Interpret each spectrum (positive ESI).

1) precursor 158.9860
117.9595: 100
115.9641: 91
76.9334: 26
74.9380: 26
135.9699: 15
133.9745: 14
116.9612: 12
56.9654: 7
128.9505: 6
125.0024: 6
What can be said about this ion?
Reads as inorganic or metal-containing ion. Estimated probability 0.80. RT = 1651 s

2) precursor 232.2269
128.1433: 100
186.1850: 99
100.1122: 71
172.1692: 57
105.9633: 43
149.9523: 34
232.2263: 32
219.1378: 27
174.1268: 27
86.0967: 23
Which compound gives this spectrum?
Tentative composition C13H30NO2+. Estimated probability 0.79. RT = 1648 s.
Peaks:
m/z 232.2263 C13H30NO2+ (precursor)
m/z 186.1850 C11H24NO+
m/z 172.1692 C10H22NO+
m/z 128.1433 C8H18N+
m/z 100.1122 C6H14N+
m/z 86.0967 C5H12N+

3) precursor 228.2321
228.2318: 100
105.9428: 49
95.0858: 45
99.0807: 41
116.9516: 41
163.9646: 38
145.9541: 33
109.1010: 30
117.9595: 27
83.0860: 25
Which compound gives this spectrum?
Tentative composition C14H30NO+. This spectrum alone may not be enough to confirm it. RT = 1651 s

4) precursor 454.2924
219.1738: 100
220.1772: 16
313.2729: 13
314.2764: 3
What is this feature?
Composition C21H45NO7P+; not identified further. This scan alone may not settle the call. Estimated probability 0.98. RT = 1650 s.
Peaks:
m/z 219.1738 C15H23O+

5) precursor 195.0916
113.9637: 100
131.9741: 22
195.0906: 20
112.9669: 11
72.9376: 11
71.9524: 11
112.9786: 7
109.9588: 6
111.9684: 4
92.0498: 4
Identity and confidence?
Reads as inorganic or metal-containing ion. Estimated probability 0.80. RT = 1657 s

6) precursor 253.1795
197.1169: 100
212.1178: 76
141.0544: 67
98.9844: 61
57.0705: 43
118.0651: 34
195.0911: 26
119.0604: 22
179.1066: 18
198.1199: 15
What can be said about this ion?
C15H25O3+; most likely C15H24O3 as [M+H]+. No structure assigned. Much of the strong signal is not assigned to this ion. RT = 1651 s

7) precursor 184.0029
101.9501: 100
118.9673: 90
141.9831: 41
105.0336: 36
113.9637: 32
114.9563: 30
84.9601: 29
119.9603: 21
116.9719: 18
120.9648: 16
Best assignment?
Reads as inorganic or metal-containing ion. Estimated probability 0.80. RT = 1650 s

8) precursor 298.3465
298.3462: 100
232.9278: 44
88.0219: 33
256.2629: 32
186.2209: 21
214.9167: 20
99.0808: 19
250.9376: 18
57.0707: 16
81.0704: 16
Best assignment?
Tentative composition C20H44N+. This spectrum alone may not be enough to confirm it. Much of the strong signal is not assigned to this ion. RT = 1647 s

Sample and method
Sample origin: Nelumbo nucifera
Instrument: Q Exactive
Study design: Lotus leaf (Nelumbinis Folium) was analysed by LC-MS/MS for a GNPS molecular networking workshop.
Run details: method: Q Exactive; material: leaf
Dataset: Workshop molecular network
